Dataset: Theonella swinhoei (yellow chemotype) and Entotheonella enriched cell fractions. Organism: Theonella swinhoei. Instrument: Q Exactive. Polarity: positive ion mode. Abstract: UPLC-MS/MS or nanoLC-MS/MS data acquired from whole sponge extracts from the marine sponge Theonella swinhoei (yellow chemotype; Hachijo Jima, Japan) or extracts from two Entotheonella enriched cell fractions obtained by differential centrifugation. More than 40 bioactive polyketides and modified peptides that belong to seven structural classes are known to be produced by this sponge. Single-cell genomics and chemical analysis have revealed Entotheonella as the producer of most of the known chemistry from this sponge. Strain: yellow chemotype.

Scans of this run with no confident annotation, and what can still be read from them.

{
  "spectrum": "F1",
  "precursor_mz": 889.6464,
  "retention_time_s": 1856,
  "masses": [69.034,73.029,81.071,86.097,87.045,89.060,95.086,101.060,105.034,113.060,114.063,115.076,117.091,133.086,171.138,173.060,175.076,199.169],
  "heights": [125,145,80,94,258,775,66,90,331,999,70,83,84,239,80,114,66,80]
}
Low-mass fragments fit 89.060 C4H9O2+, 87.045 C4H7O2+, 86.097 C5H12N+, 81.071 C6H9+, 73.029 C3H5O2+. Possible markers: 89.060 (polyethylene glycol unit). Formula: undetermined. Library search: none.

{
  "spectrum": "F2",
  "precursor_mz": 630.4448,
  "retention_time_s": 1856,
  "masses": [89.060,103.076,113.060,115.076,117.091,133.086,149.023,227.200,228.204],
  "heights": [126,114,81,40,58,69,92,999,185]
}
Low-mass fragments fit 89.060 C4H9O2+. Candidate ion formulas, none certain: C32H66NNaO7P+ (91% of fragment height). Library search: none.

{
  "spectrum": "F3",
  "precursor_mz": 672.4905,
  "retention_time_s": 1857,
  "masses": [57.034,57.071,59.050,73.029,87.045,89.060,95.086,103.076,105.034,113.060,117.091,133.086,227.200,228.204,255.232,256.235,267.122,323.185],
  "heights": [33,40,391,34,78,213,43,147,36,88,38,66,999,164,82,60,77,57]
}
[M+NH4]+ of C33H66O12; a weak lead is CCCCCCCCCCCC(=O)OCCOCCOCCOCCOCCOCCOCCOCCOCCOCCOC or something close to it.
Ranked candidates for C33H66O12 [M+NH4]+: CCCCCCCCCCCC(=O)OCCOCCOCCOCCOCCOCCOCCOCCOCCOCCOC 41%; something else 59%

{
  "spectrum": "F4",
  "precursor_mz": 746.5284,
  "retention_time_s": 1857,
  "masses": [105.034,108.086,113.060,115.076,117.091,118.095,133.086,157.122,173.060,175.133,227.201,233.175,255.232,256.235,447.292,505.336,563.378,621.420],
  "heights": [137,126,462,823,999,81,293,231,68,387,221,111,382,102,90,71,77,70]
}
Candidate ion formulas, none certain: C40H77NO9P+ (89% of fragment height). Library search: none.

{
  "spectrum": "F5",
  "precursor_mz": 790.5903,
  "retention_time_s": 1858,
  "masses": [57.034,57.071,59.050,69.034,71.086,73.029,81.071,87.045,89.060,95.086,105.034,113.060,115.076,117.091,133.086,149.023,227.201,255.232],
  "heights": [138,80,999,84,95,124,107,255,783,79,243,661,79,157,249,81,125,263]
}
Best ion formula, uncertain: C39H84NO14+. The call may need more than this one scan.
Ranked candidates for C39H80O14 [M+NH4]+: CCCCCCCCCCCCCOCCOCCOCCOCCOCCOCCOCCOCCOCCOCCOCCOCCOCCO 12%; something else 88%

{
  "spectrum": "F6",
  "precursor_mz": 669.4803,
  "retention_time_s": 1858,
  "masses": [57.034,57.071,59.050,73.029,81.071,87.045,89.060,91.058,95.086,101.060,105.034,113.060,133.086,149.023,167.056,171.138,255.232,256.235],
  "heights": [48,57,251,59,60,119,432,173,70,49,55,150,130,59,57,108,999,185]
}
Low-mass fragments fit 89.060 C4H9O2+, 87.045 C4H7O2+, 81.071 C6H9+, 73.029 C3H5O2+, 59.050 C3H7O+. Possible markers: 89.060 (polyethylene glycol unit). Formula: undetermined. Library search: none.

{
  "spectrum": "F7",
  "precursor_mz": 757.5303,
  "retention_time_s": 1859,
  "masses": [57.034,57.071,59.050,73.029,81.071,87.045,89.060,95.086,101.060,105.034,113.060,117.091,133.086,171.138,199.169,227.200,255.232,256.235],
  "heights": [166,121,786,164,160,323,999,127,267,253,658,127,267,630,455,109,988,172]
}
Low-mass fragments fit 89.060 C4H9O2+, 87.045 C4H7O2+, 73.029 C3H5O2+, 59.050 C3H7O+, 57.034 C3H5O+. Possible markers: 89.060 (polyethylene glycol unit). Candidate ion formulas, none certain: C38H77O14+ (93% of fragment height). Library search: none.

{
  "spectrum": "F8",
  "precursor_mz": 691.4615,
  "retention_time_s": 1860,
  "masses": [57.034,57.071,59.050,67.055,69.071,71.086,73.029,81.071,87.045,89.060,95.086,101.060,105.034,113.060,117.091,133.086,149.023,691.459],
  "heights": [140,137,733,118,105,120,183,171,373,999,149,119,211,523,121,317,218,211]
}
Low-mass fragments fit 89.060 C4H9O2+, 87.045 C4H7O2+, 81.071 C6H9+, 73.029 C3H5O2+, 59.050 C3H7O+. Possible markers: 89.060 (polyethylene glycol unit). Candidate ion formulas, none certain: C36H67O12+ (100% of fragment height). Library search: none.

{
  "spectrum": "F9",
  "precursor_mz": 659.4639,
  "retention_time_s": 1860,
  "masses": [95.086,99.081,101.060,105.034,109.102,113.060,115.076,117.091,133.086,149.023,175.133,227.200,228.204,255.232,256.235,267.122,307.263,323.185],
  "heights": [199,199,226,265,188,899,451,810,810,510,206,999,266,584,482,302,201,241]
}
Best ion formula, uncertain: C36H64N2NaO7+. The call may need more than this one scan.

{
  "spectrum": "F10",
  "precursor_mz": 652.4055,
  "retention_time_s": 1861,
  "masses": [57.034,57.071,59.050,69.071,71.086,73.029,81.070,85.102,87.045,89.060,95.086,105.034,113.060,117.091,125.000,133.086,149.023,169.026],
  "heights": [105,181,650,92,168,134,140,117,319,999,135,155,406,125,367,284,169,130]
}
Best ion formula, uncertain: C35H58NO10+. The call may need more than this one scan.

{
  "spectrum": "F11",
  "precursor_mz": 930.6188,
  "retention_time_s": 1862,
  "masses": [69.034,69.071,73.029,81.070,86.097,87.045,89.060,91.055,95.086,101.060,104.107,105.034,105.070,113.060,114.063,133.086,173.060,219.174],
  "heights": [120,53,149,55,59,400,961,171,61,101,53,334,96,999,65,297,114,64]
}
Low-mass fragments fit 89.060 C4H9O2+, 87.045 C4H7O2+, 86.097 C5H12N+, 81.070 C6H9+, 73.029 C3H5O2+. Possible markers: 89.060 (polyethylene glycol unit). Formula: undetermined. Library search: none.

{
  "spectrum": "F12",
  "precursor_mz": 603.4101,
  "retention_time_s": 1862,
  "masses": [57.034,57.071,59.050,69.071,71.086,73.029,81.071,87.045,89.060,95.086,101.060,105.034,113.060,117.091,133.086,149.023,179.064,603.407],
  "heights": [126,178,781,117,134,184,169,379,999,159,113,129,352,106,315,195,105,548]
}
Low-mass fragments fit 89.060 C4H9O2+, 87.045 C4H7O2+, 73.029 C3H5O2+, 59.050 C3H7O+, 57.071 C4H9+. Possible markers: 89.060 (polyethylene glycol unit). Candidate ion formulas, none certain: C32H59O10+ (96% of fragment height). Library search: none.

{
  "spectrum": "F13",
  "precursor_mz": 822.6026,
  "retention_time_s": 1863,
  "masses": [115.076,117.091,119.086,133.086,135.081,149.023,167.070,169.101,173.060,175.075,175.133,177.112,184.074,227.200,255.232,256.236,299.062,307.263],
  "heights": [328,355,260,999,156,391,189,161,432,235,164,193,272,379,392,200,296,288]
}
Assigned ions: 255.232 C16H31O2+, 227.200 C14H27O2+, 117.091 C6H13O2+, 115.076 C6H11O2+. Best ion formula, uncertain: C47H85NO8P+.

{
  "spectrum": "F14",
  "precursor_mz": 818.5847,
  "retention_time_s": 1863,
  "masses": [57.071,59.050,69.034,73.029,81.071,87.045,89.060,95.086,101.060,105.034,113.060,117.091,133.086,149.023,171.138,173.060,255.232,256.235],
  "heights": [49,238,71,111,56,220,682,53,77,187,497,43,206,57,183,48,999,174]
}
Fragments: 255.232 C16H31O2+, 113.060 C6H9O2+, 89.060 C4H9O2+, 59.050 C3H7O+. Best ion formula, uncertain: C40H84NO15+.
Ranked candidates for C40H80O15 [M+NH4]+: CCCCCCCCCCCCCC(=O)OCCOCCOCCOCCOCCOCCOCCOCCOCCOCCOCCOCCOCCO 28%; something else 72%

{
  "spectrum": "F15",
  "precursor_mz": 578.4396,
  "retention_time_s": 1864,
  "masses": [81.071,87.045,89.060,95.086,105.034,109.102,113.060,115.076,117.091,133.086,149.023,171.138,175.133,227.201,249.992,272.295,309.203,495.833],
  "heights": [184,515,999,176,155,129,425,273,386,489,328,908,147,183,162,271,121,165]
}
Low-mass fragments fit 89.060 C4H9O2+, 87.045 C4H7O2+, 81.071 C6H9+. Possible markers: 89.060 (polyethylene glycol unit). Formula: undetermined. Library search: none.

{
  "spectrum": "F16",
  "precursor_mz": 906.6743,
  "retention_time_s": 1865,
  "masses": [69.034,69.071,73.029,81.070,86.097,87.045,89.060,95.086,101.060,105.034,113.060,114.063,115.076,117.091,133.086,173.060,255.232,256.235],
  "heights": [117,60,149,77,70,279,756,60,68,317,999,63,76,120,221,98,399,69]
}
Low-mass fragments fit 89.060 C4H9O2+, 87.045 C4H7O2+, 86.097 C5H12N+, 73.029 C3H5O2+, 69.071 C5H9+. Possible markers: 89.060 (polyethylene glycol unit). Formula: undetermined. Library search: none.

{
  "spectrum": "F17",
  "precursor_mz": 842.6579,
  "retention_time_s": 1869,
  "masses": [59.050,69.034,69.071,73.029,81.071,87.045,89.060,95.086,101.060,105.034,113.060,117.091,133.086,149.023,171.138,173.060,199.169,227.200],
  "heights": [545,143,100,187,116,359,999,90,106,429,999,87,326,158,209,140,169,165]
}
Low-mass fragments fit 89.060 C4H9O2+, 87.045 C4H7O2+, 81.071 C6H9+, 73.029 C3H5O2+, 59.050 C3H7O+. Possible markers: 89.060 (polyethylene glycol unit). Formula: undetermined. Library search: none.

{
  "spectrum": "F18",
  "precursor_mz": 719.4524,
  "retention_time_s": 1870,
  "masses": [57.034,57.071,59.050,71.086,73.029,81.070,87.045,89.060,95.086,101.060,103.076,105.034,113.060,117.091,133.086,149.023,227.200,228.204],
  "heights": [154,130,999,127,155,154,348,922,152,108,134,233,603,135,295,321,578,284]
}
Low-mass fragments fit 89.060 C4H9O2+, 87.045 C4H7O2+, 73.029 C3H5O2+, 59.050 C3H7O+, 57.034 C3H5O+. Possible markers: 89.060 (polyethylene glycol unit). Formula: undetermined. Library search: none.

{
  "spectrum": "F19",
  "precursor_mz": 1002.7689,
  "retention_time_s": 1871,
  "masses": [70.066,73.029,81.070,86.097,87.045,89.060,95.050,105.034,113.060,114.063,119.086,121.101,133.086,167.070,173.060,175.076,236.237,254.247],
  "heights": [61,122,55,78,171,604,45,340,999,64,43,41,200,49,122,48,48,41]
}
Low-mass fragments fit 89.060 C4H9O2+, 87.045 C4H7O2+, 86.097 C5H12N+, 73.029 C3H5O2+, 70.066 C4H8N+. Possible markers: 89.060 (polyethylene glycol unit). Formula: undetermined. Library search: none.

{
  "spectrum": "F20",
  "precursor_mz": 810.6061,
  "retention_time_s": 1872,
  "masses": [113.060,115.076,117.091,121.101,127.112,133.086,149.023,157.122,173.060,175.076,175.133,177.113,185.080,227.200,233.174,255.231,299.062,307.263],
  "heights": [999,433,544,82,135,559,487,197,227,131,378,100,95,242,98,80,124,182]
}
Best ion formula, uncertain: C46H84NO10+. Another ion of the same compound would help confirm this.

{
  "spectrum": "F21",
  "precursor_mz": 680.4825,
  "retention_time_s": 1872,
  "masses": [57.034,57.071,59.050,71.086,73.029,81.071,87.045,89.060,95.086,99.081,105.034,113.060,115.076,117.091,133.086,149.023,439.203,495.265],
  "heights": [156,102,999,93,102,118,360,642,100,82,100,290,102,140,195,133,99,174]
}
Low-mass fragments fit 89.060 C4H9O2+, 87.045 C4H7O2+, 81.071 C6H9+, 59.050 C3H7O+, 57.034 C3H5O+. Possible markers: 89.060 (polyethylene glycol unit). Formula: undetermined. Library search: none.

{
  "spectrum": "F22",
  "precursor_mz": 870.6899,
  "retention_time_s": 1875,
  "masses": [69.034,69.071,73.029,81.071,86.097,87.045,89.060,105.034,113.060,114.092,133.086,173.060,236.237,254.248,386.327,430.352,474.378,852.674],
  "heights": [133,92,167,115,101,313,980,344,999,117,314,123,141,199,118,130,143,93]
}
Low-mass fragments fit 89.060 C4H9O2+, 87.045 C4H7O2+, 86.097 C5H12N+, 81.071 C6H9+, 73.029 C3H5O2+. Possible markers: 89.060 (polyethylene glycol unit). Formula: undetermined. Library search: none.

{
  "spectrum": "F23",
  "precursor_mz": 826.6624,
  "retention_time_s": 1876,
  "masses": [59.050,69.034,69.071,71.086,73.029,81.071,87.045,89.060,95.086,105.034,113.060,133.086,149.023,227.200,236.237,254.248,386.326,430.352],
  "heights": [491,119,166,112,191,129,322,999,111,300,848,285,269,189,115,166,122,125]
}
Low-mass fragments fit 89.060 C4H9O2+, 87.045 C4H7O2+, 73.029 C3H5O2+, 69.071 C5H9+, 59.050 C3H7O+. Possible markers: 89.060 (polyethylene glycol unit). Formula: undetermined. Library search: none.

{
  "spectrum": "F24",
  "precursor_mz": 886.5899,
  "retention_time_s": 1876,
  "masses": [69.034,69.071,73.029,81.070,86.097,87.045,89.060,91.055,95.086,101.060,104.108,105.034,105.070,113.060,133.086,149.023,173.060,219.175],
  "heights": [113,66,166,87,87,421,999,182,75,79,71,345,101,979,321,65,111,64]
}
Low-mass fragments fit 89.060 C4H9O2+, 87.045 C4H7O2+, 86.097 C5H12N+, 81.070 C6H9+, 73.029 C3H5O2+. Possible markers: 89.060 (polyethylene glycol unit). Formula: undetermined. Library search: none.

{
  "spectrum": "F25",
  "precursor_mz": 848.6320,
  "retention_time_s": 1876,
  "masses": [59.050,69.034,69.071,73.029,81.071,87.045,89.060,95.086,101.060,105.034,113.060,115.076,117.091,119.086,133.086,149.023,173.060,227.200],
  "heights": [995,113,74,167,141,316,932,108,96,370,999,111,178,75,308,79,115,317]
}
Low-mass fragments fit 89.060 C4H9O2+, 87.045 C4H7O2+, 81.071 C6H9+, 73.029 C3H5O2+, 59.050 C3H7O+. Possible markers: 89.060 (polyethylene glycol unit). Formula: undetermined. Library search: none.
